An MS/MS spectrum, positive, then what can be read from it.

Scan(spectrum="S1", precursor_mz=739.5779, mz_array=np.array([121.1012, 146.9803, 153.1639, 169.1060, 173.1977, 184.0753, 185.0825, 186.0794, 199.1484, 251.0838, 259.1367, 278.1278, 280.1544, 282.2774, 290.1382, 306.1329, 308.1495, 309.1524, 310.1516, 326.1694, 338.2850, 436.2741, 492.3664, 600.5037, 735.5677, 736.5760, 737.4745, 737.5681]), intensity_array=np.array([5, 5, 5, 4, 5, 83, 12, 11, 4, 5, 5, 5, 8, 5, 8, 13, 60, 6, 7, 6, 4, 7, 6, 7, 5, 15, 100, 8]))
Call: Best ion formula, uncertain: C42H80N2O6P+. This scan alone may not settle the call. Elutes at 675 s.

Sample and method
Source: Homo sapiens
MS platform: maXis
Extract: ethyl acetate and methanol
Clinical group: cystic fibrosis
Method: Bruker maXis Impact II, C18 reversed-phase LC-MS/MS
Material: sputum
Dataset: Longitudinal CF Sputum Samples
Accession: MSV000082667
